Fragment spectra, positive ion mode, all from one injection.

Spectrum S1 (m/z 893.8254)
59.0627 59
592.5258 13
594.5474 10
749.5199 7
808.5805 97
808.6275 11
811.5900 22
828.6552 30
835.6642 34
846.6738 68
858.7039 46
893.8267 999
Best ion formula, uncertain: C55H109N2O6+. Another ion of the same compound would help confirm this. tR 12.3 min.

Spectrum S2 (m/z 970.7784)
119.0896 9
269.2261 14 C20H29+
339.2910 22 C21H39O3+
385.2666 11
547.4760 16
621.2838 14
623.5009 58 C41H67O4+
623.5328 10
625.5154 156
627.5468 7
639.3037 7
641.4966 7 C44H65O3+
649.5185 113 C43H69O4+
651.5228 13
671.5006 9 C45H67O4+
697.4909 18
697.5097 21 C46H67NO4+•
820.7347 37
845.5521 13
863.5513 14
875.5898 8
905.6235 22
905.6654 8
935.6813 44
953.7025 17
953.7433 13
953.7780 26 C63H103NO5+•
970.7815 999 C63H104NO6+ precursor
Ion formula C63H104NO6+; adduct and structure open. Class: Glycerolipids. Estimated probability 0.98. tR 10.2 min.

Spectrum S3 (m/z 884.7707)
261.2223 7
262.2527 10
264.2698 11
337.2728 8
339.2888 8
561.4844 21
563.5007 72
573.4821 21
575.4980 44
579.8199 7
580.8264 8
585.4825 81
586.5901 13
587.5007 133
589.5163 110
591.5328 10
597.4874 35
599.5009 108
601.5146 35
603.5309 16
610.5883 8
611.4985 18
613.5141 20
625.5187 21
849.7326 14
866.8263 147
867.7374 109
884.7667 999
Ion formula C56H102NO6+; adduct and structure open. tR 10.2 min.

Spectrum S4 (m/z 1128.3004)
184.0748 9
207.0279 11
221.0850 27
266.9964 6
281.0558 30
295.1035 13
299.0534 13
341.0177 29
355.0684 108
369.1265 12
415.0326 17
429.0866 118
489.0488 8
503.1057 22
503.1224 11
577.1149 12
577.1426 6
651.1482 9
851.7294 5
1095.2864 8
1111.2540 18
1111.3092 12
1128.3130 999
Likely siloxane background ion. Estimated probability 0.95. tR 10.2 min.

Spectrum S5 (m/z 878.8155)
551.5074 8
577.5164 259 C37H69O4+
577.6540 9
578.5198 21
579.5332 304 C37H71O4+
605.5450 360
861.7819 12
875.9899 10
878.8127 999 C55H108NO6+ precursor
Ion formula C55H108NO6+; adduct and structure open. Class: Glycerolipids. Estimated probability 1.00. tR 11.7 min.

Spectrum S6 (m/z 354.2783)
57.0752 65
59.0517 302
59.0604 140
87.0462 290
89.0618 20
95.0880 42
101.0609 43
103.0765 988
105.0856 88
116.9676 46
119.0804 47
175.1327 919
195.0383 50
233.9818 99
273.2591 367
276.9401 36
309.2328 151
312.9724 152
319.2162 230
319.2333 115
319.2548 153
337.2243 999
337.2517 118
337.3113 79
Precursor loses NH3 to 337.2517. Fragments with one fitting formula: 103.0765 C5H11O2+, 59.0604 C2H7N2+. tR 11.2 min.

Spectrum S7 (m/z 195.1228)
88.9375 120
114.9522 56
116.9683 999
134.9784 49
Likely inorganic or metal-containing ion. Estimated probability 0.80. tR 16.7 min.

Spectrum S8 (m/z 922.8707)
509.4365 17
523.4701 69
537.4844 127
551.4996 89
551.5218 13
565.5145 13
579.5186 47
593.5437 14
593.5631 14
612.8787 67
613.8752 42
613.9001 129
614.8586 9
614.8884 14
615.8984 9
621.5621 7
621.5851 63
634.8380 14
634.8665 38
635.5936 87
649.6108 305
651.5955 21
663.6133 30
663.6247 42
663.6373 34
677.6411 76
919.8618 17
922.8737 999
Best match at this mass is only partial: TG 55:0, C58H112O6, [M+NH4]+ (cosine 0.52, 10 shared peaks). tR 11.5 min.

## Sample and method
Species: Homo sapiens
Sample metadata: clinical group: stopped therapy within 6 months due to arthralgia; time: 3 months; material: serum; treatment: aromatase inhibitor therapy; method: positive mode
Project: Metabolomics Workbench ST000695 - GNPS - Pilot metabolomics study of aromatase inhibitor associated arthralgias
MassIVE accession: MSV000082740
